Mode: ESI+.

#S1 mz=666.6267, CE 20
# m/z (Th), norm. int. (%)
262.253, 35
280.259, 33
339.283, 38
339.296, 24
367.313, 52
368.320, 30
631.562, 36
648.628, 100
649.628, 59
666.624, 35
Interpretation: Unknown. Elutes at 358 s.

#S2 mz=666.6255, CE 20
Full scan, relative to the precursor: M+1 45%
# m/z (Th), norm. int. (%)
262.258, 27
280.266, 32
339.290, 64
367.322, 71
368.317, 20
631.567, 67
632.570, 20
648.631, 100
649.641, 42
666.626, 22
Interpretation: Not annotated. Elutes at 360 s.

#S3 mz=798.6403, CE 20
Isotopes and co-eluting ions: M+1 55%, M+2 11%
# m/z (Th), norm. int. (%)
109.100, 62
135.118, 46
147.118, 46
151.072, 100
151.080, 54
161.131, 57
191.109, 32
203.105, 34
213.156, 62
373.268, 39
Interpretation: No annotation. Elutes at 360 s.

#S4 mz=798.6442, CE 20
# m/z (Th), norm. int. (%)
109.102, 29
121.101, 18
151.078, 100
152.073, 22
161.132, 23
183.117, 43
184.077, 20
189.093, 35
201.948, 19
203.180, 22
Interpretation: Low-mass fragments fit 161.132 C12H17+, 109.102 C8H13+. Elutes at 361 s.

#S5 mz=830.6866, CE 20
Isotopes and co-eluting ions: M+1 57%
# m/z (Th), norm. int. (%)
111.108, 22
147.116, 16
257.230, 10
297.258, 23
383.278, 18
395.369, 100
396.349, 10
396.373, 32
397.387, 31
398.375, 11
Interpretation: Tentatively 16:0-Glc-Stigmasterol, CCCCCCCCCCCCCCCC(=O)OCC1OC(OC2CCC3(C)C(=CCC4C3CCC3(C)C(C(C)C=CC(CC)C(C)C)CCC43)C2)C(O)C(O)C1O or a related isomer (C51H88O7, [M+NH4]+). Likely class: Steroids and steroid derivatives. Elutes at 353 s.
Annotated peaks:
  396.349 C24H46NO3+
  395.369 C29H47+
  383.278 C22H39O5+
  297.258 C22H33+
  147.116 C11H15+
Candidates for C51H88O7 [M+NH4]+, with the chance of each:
  63% 16:0-Glc-Stigmasterol, CCCCCCCCCCCCCCCC(=O)OCC1OC(OC2CCC3(C)C(=CCC4C3CCC3(C)C(C(C)C=CC(CC)C(C)C)CCC43)C2)C(O)C(O)C1O
  9% CCCCCCCCCCCCCCCCC(=O)OCC1OC(OC2CCC3(C)C(=CCC4C3CCC3(C)C(C(C)C=CC(C)C(C)C)CCC43)C2)C(O)C(O)C1O
  28% other

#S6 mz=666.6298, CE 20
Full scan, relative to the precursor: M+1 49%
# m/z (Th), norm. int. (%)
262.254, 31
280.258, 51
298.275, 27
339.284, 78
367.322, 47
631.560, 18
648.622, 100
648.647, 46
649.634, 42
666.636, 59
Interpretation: Losses from the precursor: H2O to 648.622. Elutes at 357 s.

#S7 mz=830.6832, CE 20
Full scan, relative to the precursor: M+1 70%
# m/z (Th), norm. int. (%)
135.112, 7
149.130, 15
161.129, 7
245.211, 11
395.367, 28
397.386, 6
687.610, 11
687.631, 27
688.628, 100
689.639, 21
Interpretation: The ion is C51H92NO7+. Likely class: Steroids and steroid derivatives. This scan alone may not settle the call. Elutes at 360 s.
Annotated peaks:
  689.639 C45H85O4+
  688.628 C44H82NO4+
  687.631 C45H83O4+
  397.386 C29H49+
  395.367 C29H47+
  245.211 C14H29O3+

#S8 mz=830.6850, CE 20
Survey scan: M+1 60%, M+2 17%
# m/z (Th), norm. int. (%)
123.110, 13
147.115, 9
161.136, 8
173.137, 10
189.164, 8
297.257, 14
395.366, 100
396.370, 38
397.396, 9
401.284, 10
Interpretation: Tentatively CCCCCCCCCCCCCCCCC(=O)OCC1OC(OC2CCC3(C)C(=CCC4C3CCC3(C)C(C(C)C=CC(C)C(C)C)CCC43)C2)C(O)C(O)C1O or a related isomer (C51H88O7, [M+NH4]+). This scan alone may not settle the call. Elutes at 355 s.
Annotated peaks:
  401.284 C29H37O+
  395.366 C29H47+
  297.257 C22H33+
  189.164 C14H21+
Candidates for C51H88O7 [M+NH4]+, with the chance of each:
  30% 16:0-Glc-Stigmasterol, CCCCCCCCCCCCCCCC(=O)OCC1OC(OC2CCC3(C)C(=CCC4C3CCC3(C)C(C(C)C=CC(CC)C(C)C)CCC43)C2)C(O)C(O)C1O
  6% CCCCCCCCCCCCCCCCC(=O)OCC1OC(OC2CCC3(C)C(=CCC4C3CCC3(C)C(C(C)C=CC(C)C(C)C)CCC43)C2)C(O)C(O)C1O
  64% other

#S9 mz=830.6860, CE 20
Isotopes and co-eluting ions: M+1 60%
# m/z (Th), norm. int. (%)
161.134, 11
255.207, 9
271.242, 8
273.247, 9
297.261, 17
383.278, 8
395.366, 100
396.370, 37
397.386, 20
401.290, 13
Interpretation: Tentatively 16:0-Glc-Stigmasterol, CCCCCCCCCCCCCCCC(=O)OCC1OC(OC2CCC3(C)C(=CCC4C3CCC3(C)C(C(C)C=CC(CC)C(C)C)CCC43)C2)C(O)C(O)C1O or a related isomer (C51H88O7, [M+NH4]+). Elutes at 357 s.
Annotated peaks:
  401.290 C22H41O6+
  397.386 C29H49+
  395.366 C29H47+
  383.278 C22H39O5+
  271.242 C20H31+
Candidates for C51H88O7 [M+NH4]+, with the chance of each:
  51% 16:0-Glc-Stigmasterol, CCCCCCCCCCCCCCCC(=O)OCC1OC(OC2CCC3(C)C(=CCC4C3CCC3(C)C(C(C)C=CC(CC)C(C)C)CCC43)C2)C(O)C(O)C1O
  7% CCCCCCCCCCCCCCCCC(=O)OCC1OC(OC2CCC3(C)C(=CCC4C3CCC3(C)C(C(C)C=CC(C)C(C)C)CCC43)C2)C(O)C(O)C1O
  42% other

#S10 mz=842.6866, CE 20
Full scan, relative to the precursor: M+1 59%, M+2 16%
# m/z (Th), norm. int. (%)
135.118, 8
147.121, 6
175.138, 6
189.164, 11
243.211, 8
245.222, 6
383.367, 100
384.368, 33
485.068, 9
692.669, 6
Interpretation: Tentatively CCCCCC=CCC=CCCCCCCCC(=O)OCC1OC(OC2CCC3(C)C(=CCC4C3CCC3(C)C(C(C)CCC(C)C(C)C)CCC43)C2)C(O)C(O)C1O or a related isomer (C52H88O7, [M+NH4]+). Likely class: Steroids and steroid derivatives. Elutes at 353 s.
Annotated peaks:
  692.669 C48H86NO+
  383.367 C28H47+
  243.211 C18H27+
  189.164 C14H21+
Candidates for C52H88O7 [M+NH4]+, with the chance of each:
  51% CCCCCC=CCC=CCCCCCCCC(=O)OCC1OC(OC2CCC3(C)C(=CCC4C3CCC3(C)C(C(C)CCC(C)C(C)C)CCC43)C2)C(O)C(O)C1O
  49% other

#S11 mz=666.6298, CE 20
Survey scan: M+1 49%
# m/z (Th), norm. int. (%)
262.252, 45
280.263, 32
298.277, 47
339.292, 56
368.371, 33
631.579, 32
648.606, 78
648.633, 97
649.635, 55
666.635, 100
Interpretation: Unassigned. Elutes at 358 s.

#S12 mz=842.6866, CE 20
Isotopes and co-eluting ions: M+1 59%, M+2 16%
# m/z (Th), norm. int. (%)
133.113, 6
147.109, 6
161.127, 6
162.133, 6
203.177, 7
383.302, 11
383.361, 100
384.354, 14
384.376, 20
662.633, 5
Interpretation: The ion is C52H92NO7+. Much of the strong signal is not assigned to this ion. Elutes at 354 s.

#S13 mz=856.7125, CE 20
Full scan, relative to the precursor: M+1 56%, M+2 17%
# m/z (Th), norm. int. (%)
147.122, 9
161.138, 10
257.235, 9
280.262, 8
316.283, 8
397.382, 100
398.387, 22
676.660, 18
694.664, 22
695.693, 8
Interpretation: Losses from the precursor: C6H10O5 to 694.664. Low-mass fragments fit 161.138 C6H17N4O+. Elutes at 357 s.

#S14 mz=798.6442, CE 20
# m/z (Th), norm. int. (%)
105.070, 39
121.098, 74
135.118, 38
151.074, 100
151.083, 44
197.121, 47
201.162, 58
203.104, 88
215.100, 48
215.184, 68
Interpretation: Low-mass fragments fit 105.070 C8H9+. Elutes at 362 s.

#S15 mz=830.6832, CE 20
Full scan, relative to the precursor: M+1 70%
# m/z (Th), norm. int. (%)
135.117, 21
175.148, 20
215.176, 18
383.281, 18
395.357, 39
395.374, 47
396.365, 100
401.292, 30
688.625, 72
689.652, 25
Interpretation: Tentative composition C51H92NO7+. Likely class: Steroids and steroid derivatives. Elutes at 359 s.
Annotated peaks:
  688.625 C44H82NO4+
  396.365 C28H46N+
  383.281 C22H39O5+
  175.148 C13H19+

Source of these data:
Listed for the study as a whole: Arabidopsis thaliana, Oryza sativa, Solanum melongena, blank sample
Instrument: Waters XEVO-G2QTOF
Project: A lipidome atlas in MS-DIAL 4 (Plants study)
